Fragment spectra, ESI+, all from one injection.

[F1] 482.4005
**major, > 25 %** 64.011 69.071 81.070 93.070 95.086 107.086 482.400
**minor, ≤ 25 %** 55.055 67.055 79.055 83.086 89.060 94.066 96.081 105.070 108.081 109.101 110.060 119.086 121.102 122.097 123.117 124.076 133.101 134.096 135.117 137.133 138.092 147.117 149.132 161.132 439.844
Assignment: By mass alone: 149.132 C11H17+, 147.117 C11H15+, 138.092 C8H12NO+, 124.076 C7H10NO+, 123.117 C9H15+, 119.086 C9H11+, 110.060 C6H8NO+, 109.101 C8H13+, 108.081 C7H10N+, 107.086 C8H11+, 105.070 C8H9+, 96.081 C6H10N+, 95.086 C7H11+, 94.066 C6H8N+, 93.070 C7H9+, 89.060 C4H9O2+, 81.070 C6H9+, 79.055 C6H7+, 69.071 C5H9+, 67.055 C5H7+. No confident formula. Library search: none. RT 634 s.

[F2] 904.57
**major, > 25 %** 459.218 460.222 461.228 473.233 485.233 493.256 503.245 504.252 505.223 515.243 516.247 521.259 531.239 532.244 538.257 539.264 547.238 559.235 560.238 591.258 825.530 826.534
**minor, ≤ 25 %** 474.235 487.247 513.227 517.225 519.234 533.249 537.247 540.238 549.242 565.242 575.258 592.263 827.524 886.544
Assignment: Ion C55H75N4O7+, likely [M+H]+ of C55H74N4O7; structure open. What was isolated is the M+1 isotope of that ion. RT 645 s.

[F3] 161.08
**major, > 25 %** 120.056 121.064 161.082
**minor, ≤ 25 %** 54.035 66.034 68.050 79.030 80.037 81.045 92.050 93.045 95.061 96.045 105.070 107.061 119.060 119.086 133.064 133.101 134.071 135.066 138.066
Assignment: By mass alone: 107.061 C6H7N2+, 96.045 C5H6NO+, 95.061 C5H7N2+, 93.045 C5H5N2+, 92.050 C6H6N+, 79.030 C4H3N2+, 68.050 C4H6N+, 66.034 C4H4N+, 54.035 C3H4N+. No confident formula. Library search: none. RT 640 s.

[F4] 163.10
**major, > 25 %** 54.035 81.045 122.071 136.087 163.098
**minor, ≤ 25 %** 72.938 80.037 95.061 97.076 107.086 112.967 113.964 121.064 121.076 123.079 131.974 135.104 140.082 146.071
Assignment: By mass alone: 95.061 C5H7N2+, 81.045 C4H5N2+, 54.035 C3H4N+. No confident formula. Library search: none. RT 643 s.

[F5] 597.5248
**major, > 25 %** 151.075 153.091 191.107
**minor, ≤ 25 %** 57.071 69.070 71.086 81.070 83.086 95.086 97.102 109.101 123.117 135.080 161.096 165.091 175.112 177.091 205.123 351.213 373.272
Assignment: By mass alone: 135.080 C9H11O+, 109.101 C8H13+, 97.102 C7H13+, 95.086 C7H11+, 83.086 C6H11+, 81.070 C6H9+, 71.086 C5H11+, 69.070 C5H9+, 57.071 C4H9+. No confident formula. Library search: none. RT 643 s.

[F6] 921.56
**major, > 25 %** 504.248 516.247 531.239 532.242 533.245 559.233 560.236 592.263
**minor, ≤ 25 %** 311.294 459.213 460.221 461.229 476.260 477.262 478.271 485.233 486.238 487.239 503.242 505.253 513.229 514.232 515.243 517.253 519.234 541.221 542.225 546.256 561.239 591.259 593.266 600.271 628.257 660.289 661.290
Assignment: Tentative composition C55H75N4O8+. What was isolated is the M+2 isotope of that ion. RT 642 s.

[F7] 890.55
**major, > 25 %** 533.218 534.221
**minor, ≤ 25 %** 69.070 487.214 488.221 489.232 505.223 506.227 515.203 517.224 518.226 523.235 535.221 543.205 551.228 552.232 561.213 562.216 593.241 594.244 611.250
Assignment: Ion C54H73N4O7+, likely [M+H]+ of C54H72N4O7; structure open. Likely class: Tetrapyrroles and derivatives. What was isolated is the M+1 isotope of that ion. RT 647 s.

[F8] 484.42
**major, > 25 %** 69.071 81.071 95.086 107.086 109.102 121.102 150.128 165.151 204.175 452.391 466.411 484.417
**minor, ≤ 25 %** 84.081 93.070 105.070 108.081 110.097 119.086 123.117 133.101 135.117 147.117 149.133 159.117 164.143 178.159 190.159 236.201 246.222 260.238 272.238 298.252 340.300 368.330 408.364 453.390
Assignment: By mass alone: 164.143 C11H18N+, 159.117 C12H15+, 150.128 C10H16N+, 149.133 C11H17+, 147.117 C11H15+, 123.117 C9H15+, 119.086 C9H11+, 110.097 C7H12N+, 109.102 C8H13+, 108.081 C7H10N+, 107.086 C8H11+, 105.070 C8H9+, 95.086 C7H11+, 93.070 C7H9+, 84.081 C5H10N+, 81.071 C6H9+, 69.071 C5H9+. No confident formula. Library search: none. RT 633 s.

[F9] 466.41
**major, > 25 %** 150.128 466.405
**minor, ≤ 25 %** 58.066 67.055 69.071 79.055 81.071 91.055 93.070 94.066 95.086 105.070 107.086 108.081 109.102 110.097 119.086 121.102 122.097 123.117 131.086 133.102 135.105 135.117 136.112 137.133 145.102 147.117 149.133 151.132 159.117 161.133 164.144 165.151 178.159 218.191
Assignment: By mass alone: 164.144 C11H18N+, 161.133 C12H17+, 159.117 C12H15+, 150.128 C10H16N+, 149.133 C11H17+, 147.117 C11H15+, 145.102 C11H13+, 137.133 C10H17+, 123.117 C9H15+, 122.097 C8H12N+, 109.102 C8H13+, 108.081 C7H10N+, 107.086 C8H11+, 105.070 C8H9+, 95.086 C7H11+, 93.070 C7H9+, 81.071 C6H9+, 79.055 C6H7+, 69.071 C5H9+, 67.055 C5H7+. No confident formula. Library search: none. RT 634 s.

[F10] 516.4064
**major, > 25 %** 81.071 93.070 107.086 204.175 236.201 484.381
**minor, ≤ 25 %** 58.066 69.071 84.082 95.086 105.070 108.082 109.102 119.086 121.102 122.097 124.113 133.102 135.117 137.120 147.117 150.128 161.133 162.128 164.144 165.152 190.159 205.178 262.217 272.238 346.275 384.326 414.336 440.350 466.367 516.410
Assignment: By mass alone: 164.144 C11H18N+, 162.128 C11H16N+, 161.133 C12H17+, 150.128 C10H16N+, 147.117 C11H15+, 124.113 C8H14N+, 122.097 C8H12N+, 119.086 C9H11+, 109.102 C8H13+, 107.086 C8H11+, 105.070 C8H9+, 95.086 C7H11+, 93.070 C7H9+, 84.082 C5H10N+, 81.071 C6H9+. No confident formula. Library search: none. RT 632 s.

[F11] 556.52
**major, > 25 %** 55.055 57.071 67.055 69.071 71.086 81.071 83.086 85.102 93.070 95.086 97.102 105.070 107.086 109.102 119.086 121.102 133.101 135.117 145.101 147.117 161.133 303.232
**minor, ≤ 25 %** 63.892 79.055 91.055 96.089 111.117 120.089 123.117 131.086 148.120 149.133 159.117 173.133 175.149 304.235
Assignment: By mass alone: 173.133 C13H17+, 161.133 C12H17+, 159.117 C12H15+, 149.133 C11H17+, 147.117 C11H15+, 145.101 C11H13+, 131.086 C10H11+, 123.117 C9H15+, 119.086 C9H11+, 111.117 C8H15+, 109.102 C8H13+, 107.086 C8H11+, 105.070 C8H9+, 97.102 C7H13+, 95.086 C7H11+, 93.070 C7H9+, 91.055 C7H7+, 85.102 C6H13+, 83.086 C6H11+, 81.071 C6H9+, 79.055 C6H7+, 71.086 C5H11+, 69.071 C5H9+, 67.055 C5H7+. No confident formula. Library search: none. RT 633 s.

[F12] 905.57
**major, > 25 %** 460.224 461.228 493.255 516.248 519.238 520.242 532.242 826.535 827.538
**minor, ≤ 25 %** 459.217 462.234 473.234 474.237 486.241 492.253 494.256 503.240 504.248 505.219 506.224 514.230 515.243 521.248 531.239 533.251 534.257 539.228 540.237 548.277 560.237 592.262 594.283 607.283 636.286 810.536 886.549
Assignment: Ion C55H75N4O7+, likely [M+H]+ of C55H74N4O7; structure open. What was isolated is the M+2 isotope of that ion. RT 641 s.

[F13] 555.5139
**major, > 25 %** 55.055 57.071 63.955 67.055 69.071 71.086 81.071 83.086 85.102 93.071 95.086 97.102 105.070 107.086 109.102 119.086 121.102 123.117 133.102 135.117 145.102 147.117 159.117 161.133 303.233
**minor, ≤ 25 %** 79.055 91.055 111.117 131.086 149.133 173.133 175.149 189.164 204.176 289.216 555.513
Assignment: By mass alone: 173.133 C13H17+, 161.133 C12H17+, 159.117 C12H15+, 149.133 C11H17+, 147.117 C11H15+, 145.102 C11H13+, 131.086 C10H11+, 123.117 C9H15+, 119.086 C9H11+, 111.117 C8H15+, 109.102 C8H13+, 107.086 C8H11+, 105.070 C8H9+, 97.102 C7H13+, 95.086 C7H11+, 93.071 C7H9+, 91.055 C7H7+, 83.086 C6H11+, 81.071 C6H9+, 79.055 C6H7+. No confident formula. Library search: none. RT 632 s.

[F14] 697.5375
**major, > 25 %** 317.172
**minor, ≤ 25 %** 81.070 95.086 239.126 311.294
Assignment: By mass alone: 95.086 C7H11+, 81.070 C6H9+. No confident formula. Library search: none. RT 645 s.

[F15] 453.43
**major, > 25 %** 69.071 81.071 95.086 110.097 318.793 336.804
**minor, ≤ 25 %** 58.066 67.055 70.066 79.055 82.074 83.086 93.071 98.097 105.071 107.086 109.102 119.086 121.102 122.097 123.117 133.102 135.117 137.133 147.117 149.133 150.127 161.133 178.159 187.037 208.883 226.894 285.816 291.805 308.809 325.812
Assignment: By mass alone: 161.133 C12H17+, 150.127 C10H16N+, 149.133 C11H17+, 147.117 C11H15+, 137.133 C10H17+, 123.117 C9H15+, 122.097 C8H12N+, 119.086 C9H11+, 110.097 C7H12N+, 109.102 C8H13+, 107.086 C8H11+, 105.071 C8H9+, 98.097 C6H12N+, 95.086 C7H11+, 93.071 C7H9+, 83.086 C6H11+, 81.071 C6H9+, 79.055 C6H7+. No confident formula. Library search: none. RT 632 s.

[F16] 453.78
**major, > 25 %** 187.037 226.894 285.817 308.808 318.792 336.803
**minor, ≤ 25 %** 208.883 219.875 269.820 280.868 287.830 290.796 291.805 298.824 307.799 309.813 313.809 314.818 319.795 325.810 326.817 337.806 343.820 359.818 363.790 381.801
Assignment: Likely inorganic or metal-containing ion. RT 640 s.

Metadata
Organism or sample type: Euphorbiaceae
Acquired on: Q-Exactive Plus
Preparation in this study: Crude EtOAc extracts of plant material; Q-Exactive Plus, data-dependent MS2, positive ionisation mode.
Material: plant crude extract
Setting: New Caledonia
Method: Q-Exactive Plus, ddMS2, positive mode
Extract: ethyl acetate
Study: New Caledonian Euphorbiaceae part1
Accession: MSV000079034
